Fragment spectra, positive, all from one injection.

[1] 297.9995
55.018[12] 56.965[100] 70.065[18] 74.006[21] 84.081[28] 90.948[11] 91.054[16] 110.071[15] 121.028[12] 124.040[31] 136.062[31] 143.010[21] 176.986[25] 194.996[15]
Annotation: Small ions: 91.054 C7H7+, 84.081 C5H10N+, 70.065 C4H8N+, 55.018 C3H3O+. No confident formula. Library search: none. Collision energy 60.

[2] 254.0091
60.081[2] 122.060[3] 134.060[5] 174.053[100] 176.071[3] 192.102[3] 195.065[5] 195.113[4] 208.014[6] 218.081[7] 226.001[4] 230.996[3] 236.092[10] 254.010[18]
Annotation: Likely Paracetamol sulfate, CC(=O)Nc1ccc(OS(=O)(=O)O)cc1 (C8H9NO5S, [M+Na]+). Collision energy 20.
Peaks: 134.060 C8H8NO+ from *c1ccc(NC(C)=O)cc1 | 174.053 C8H9NNaO2+ (SO3 lost) | 254.010 C8H9NNaO5S+ (precursor)
Chance of each structure for C8H9NO5S [M+Na]+: Paracetamol sulfate, CC(=O)Nc1ccc(OS(=O)(=O)O)cc1 74% | Captan SO3, O=C1N=C(OS(=O)(=O)O)C2CC=CCC12 4% | something else 22%

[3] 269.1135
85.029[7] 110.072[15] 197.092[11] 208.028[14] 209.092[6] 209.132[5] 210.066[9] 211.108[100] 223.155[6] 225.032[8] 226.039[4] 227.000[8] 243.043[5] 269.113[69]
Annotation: Likely formula C12H16N2O5 ([M+H]+, ion C12H17N2O5+). Collision energy 20.
Peaks: 85.029 C4H5O2+ | 197.092 C9H13N2O3+ (C3H4O2 lost) | 209.092 C10H13N2O3+ (C2H4O2 lost) | 211.108 C10H15N2O3+ (C2H2O2 lost) | 269.113 C12H17N2O5+ (precursor)

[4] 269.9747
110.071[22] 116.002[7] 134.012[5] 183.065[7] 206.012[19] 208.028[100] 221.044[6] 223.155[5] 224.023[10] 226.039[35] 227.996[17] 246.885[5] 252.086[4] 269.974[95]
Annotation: Reads as calcium adduct ion (CaC8H8NO5S+). Collision energy 20.

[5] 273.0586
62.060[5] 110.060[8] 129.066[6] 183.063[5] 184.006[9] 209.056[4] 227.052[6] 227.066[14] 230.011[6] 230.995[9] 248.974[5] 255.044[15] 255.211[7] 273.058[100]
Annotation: Neutral losses: CH2O2 to 227.052. Small ions: 110.060 C6H8NO+, 62.060 C2H8NO+. No confident formula. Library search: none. Collision energy 20.

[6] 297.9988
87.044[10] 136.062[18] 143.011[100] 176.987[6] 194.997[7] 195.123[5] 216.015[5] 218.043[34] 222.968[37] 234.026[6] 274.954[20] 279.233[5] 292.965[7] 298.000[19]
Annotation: Neutral losses: C2H5NO2 to 222.968, SO3 to 218.043. Small ions: 87.044 C4H7O2+. No confident formula. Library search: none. Collision energy 20.

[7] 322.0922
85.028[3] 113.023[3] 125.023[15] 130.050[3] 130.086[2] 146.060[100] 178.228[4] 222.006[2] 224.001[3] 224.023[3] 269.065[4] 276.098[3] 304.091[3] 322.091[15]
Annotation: Tentatively 8-Hydroxyquinoline glucuronide, O=C(O)C1OC(Oc2cccc3cccnc23)C(O)C(O)C1O or a related isomer (C15H15NO7, [M+H]+). Class: Organooxygen compounds. Collision energy 20.
Peaks: 125.023 C6H5O3+ | 146.060 C9H8NO+ | 269.065 C12H13O7+ (C3H3N lost) | 322.091 C15H16NO7+ (precursor)
Chance of each structure for C15H15NO7 [M+H]+: 8-Hydroxyquinoline glucuronide, O=C(O)C1OC(Oc2cccc3cccnc23)C(O)C(O)C1O 61% | something else 39%

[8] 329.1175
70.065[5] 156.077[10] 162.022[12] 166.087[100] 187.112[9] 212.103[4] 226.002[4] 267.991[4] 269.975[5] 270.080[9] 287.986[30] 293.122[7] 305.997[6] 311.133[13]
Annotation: Small ions: 166.087 C9H12NO2+. No confident formula. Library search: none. Collision energy 20.

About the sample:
Organism listed for the study: Homo sapiens
Data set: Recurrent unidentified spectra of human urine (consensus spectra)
